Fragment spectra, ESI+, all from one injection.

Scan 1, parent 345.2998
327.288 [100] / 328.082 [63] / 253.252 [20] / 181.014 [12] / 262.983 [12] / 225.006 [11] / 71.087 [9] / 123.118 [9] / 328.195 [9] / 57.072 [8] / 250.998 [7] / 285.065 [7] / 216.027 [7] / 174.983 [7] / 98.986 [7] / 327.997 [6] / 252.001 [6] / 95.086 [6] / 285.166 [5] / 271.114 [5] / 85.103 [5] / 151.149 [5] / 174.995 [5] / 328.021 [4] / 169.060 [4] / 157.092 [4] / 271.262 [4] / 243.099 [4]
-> Ion formula C20H41O4+; adduct and structure open. This scan alone may not settle the call. Observed at 3.0 min.

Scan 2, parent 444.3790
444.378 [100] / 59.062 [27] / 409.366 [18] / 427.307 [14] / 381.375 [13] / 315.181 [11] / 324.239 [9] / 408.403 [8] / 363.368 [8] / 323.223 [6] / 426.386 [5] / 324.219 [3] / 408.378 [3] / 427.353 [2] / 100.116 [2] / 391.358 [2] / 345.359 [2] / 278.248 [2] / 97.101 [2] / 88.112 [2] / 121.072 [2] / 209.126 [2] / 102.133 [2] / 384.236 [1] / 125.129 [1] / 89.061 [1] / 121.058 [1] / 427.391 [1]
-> Precursor loses HCl to 408.403. By mass alone: 97.101 C7H13+, 88.112 C5H14N+. Observed at 2.9 min.

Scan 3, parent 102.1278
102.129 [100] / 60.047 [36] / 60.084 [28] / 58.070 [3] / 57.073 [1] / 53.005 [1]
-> Ion formula probably C6H16N+. Observed at 1.0 min.

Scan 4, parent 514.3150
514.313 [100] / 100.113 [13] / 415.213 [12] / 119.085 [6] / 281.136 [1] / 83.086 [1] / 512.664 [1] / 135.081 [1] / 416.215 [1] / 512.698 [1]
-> Candidate ion formulas, none certain: C30H44NO6+, score 0.62. Assuming C30H44NO6+: main product ions: 415.213 C24H31O6+, 135.081 C9H11O+, 119.085 C9H11+, 100.113 C6H14N+, 83.086 C6H11+. Observed at 0.6 min.

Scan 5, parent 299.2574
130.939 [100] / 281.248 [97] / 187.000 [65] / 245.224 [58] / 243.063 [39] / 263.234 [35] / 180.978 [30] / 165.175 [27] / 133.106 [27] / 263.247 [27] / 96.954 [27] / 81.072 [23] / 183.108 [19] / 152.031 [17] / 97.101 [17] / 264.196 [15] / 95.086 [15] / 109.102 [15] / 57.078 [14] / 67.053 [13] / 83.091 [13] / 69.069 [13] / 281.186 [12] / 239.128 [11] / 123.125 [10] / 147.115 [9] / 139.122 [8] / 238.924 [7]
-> C18H35O3+; most likely C18H34O3 as [M+H]+. No structure assigned. Observed at 1.1 min.

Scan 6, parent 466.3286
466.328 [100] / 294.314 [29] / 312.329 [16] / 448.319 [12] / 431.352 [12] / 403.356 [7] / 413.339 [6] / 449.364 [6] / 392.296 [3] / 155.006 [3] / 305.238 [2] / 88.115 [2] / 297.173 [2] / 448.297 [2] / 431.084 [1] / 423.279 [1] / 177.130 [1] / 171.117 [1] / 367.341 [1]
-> Ion formula C23H49NO6P+; adduct and structure open. This scan alone may not settle the call. Observed at 2.7 min.

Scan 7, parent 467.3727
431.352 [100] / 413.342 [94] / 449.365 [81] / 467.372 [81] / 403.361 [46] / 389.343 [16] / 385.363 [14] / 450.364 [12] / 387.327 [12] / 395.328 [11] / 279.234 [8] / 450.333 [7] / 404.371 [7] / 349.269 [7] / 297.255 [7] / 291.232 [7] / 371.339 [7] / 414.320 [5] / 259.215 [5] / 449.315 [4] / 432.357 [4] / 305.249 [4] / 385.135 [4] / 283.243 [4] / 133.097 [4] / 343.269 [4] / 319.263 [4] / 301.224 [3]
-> Ion formula probably C28H51O5+. Another ion of the same compound would help confirm this. Estimated probability 0.72. Observed at 0.9 min.
Peaks: 467.372 precursor | 449.365 C28H49O4+ (H2O lost) | 431.352 C28H47O3+ (2 H2O lost) | 413.342 C28H45O2+ (3 H2O lost) | 389.343 C26H45O2+ (C2H6O3 lost) | 387.327 C26H43O2+ (C2H8O3 lost) | 291.232 C19H31O2+ | 279.234 C18H31O2+

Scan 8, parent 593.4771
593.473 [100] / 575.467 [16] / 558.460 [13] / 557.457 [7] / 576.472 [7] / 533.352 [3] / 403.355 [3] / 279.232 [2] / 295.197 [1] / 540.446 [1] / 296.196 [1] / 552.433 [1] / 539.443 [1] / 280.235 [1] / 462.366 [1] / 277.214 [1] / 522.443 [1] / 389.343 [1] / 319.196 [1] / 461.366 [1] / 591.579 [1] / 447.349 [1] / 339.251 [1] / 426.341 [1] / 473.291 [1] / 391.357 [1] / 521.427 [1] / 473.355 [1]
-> Precursor loses H2O to 575.467, 2 H2O to 557.457. Observed at 2.2 min.

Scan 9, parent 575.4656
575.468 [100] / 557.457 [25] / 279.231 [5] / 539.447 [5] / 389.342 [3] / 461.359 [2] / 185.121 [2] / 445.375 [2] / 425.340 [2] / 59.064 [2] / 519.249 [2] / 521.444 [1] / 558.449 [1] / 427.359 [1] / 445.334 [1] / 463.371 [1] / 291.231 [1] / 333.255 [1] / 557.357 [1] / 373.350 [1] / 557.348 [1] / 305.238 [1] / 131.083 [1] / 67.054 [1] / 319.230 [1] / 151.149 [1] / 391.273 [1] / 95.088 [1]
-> C36H63O5+; most likely C36H62O5 as [M+H]+. No structure assigned. Estimated probability 0.71. Observed at 1.8 min.
Peaks: 575.468 precursor | 557.457 C36H61O4+ (H2O lost) | 539.447 C36H59O3+ (2 H2O lost) | 445.334 C28H45O4+ | 427.359 C29H47O2+ | 389.342 C26H45O2+ | 291.231 C19H31O2+ | 279.231 C18H31O2+ | 67.054 C5H7+

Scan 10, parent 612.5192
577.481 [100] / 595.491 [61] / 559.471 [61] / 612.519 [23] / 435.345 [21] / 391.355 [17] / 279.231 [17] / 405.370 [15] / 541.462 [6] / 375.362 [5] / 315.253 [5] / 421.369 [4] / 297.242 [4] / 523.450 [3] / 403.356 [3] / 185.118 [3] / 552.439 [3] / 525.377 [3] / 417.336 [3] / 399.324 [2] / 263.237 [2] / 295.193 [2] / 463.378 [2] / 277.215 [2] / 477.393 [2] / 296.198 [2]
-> C36H70NO6+; most likely C36H66O6 as [M+NH4]+. No structure assigned. Estimated probability 0.86. Observed at 2.2 min.
Peaks: 612.519 precursor | 595.491 C36H67O6+ (NH3 lost) | 577.481 C36H65O5+ (H2O + NH3 lost) | 559.471 C36H63O4+ (2 H2O + NH3 lost) | 541.462 C36H61O3+ (H9NO3 lost) | 421.369 C27H49O3+ | 391.355 C26H47O2+ | 375.362 C26H47O+ | 315.253 C18H35O4+ | 297.242 C18H33O3+ | 279.231 C18H31O2+

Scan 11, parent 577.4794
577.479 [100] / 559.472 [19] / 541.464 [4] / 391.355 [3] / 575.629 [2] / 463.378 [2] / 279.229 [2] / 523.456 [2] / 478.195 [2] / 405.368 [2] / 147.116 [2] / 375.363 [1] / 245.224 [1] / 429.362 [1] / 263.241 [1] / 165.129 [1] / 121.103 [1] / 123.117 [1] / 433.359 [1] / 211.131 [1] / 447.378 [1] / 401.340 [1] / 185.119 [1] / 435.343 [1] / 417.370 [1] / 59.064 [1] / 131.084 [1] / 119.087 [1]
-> Precursor loses H2O to 559.472. By mass alone: 147.116 C11H15+. Candidate ion formulas, none certain: C31H65N2O7+, score 0.43. Observed at 2.0 min.

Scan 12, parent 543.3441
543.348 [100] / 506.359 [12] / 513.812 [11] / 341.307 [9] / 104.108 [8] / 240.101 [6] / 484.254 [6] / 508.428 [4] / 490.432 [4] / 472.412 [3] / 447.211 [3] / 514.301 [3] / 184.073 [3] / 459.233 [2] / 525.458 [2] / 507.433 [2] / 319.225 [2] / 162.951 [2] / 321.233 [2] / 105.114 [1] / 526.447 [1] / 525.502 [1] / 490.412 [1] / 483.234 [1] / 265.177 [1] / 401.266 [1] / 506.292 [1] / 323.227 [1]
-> By mass alone: 104.108 C5H14NO+. Observed at 2.3 min.

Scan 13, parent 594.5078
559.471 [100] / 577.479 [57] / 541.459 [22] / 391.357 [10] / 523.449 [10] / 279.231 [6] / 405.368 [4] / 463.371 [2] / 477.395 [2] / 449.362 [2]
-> C36H68NO5+; most likely C36H64O5 as [M+NH4]+. No structure assigned. Estimated probability 0.87. Observed at 2.9 min.
Peaks: 559.471 C36H63O4+ (H2O + NH3 lost) | 523.449 C36H59O2+ (H9NO3 lost) | 391.357 C26H47O2+ | 279.231 C18H31O2+

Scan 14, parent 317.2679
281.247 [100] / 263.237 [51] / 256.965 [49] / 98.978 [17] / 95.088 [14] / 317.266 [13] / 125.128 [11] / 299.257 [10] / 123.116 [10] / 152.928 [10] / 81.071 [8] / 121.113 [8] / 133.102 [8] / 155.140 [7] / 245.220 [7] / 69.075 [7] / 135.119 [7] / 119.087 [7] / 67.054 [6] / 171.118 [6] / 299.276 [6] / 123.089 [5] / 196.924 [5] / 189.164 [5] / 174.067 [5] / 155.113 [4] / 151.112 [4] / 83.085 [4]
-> [M+H]+ of C18H36O4; a weak lead is 9,10-Dihydroxystearic acid, CCCCCCCCC(O)C(O)CCCCCCCC(=O)O or something close to it. Class: Fatty Acyls. Estimated probability 0.61. Observed at 3.0 min.
Peaks: 317.266 precursor | 299.257 C18H35O3+ (H2O lost) | 281.247 C18H33O2+ (2 H2O lost) | 263.237 C18H31O+ (3 H2O lost) | 151.112 C10H15O+ | 133.102 C10H13+ | 83.085 C6H11+ | 67.054 C5H7+
Candidates for C18H36O4 [M+H]+, with the chance of each: 9,10-Dihydroxystearic acid, CCCCCCCCC(O)C(O)CCCCCCCC(=O)O (0.31) | 10,11-dihydroxy stearic acid, CCCCCCCC(O)C(O)CCCCCCCCC(=O)O (0.04) | other (0.65)

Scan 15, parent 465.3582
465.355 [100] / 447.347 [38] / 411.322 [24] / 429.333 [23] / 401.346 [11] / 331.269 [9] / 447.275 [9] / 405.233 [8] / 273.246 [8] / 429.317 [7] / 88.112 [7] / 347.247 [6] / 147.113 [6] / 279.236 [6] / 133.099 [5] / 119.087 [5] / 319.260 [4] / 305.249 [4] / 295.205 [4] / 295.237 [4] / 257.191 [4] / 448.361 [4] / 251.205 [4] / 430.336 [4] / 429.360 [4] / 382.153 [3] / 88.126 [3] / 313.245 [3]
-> Ion formula probably C28H49O5+. This scan alone may not settle the call. Observed at 1.0 min.

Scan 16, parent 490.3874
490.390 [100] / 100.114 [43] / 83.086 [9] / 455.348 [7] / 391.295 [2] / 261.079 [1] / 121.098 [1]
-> Ion formula C30H52NO4+; adduct and structure open. This scan alone may not settle the call. Observed at 3.0 min.

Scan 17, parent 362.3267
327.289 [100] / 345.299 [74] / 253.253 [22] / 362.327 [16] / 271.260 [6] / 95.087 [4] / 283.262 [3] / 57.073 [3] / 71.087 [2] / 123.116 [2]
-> Probably MG 17:0, C20H40O4, as [M+NH4]+. Estimated probability 0.83. Observed at 3.0 min.
Peaks: 362.327 precursor | 345.299 C20H41O4+ (NH3 lost) | 327.289 C20H39O3+ (H2O + NH3 lost) | 253.253 C17H33O+

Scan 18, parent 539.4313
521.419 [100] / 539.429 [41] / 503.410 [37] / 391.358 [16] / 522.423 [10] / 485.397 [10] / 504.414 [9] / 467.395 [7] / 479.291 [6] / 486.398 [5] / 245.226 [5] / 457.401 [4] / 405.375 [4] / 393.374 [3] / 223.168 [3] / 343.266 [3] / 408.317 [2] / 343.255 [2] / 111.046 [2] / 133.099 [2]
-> C32H59O6+; most likely C32H58O6 as [M+H]+. No structure assigned. Estimated probability 0.71. Observed at 1.5 min.
Peaks: 539.429 precursor | 521.419 C32H57O5+ (H2O lost) | 503.410 C32H55O4+ (2 H2O lost) | 485.397 C32H53O3+ (3 H2O lost) | 391.358 C26H47O2+ | 245.226 C18H29+
Candidates for C32H58O6 [M+H]+, with the chance of each: 13,20-dioxodotriacontanedioic acid, O=C(O)CCCCCCCCCCCC(=O)CCCCCCC(=O)CCCCCCCCCCCC(=O)O (0.11) | other (0.89)

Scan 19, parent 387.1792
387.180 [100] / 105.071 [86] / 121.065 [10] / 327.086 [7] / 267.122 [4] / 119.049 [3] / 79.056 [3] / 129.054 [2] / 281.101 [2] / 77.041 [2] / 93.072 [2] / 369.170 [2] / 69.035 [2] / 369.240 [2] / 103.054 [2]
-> C22H27O6+; most likely C22H26O6 as [M+H]+. No structure assigned. Estimated probability 0.89. Observed at 0.5 min.
Peaks: 387.180 precursor | 267.122 C14H19O5+ | 121.065 C8H9O+ | 105.071 C8H9+
Candidates for C22H26O6 [M+H]+, with the chance of each: Cc1ccc(C2OC3COC(c4ccc(C)cc4)OC3C(C(O)CO)O2)cc1 (0.51) | Cc1ccc(C2OCC(C3OC(c4ccc(C)cc4)OC3C(O)CO)O2)cc1 (0.05) | Cc1ccc(C2OCC(C(O)C(O)C3COC(c4ccc(C)cc4)O3)O2)cc1 (0.04) | other (0.40)

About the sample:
Sample metadata: run type: pooled QC
Title: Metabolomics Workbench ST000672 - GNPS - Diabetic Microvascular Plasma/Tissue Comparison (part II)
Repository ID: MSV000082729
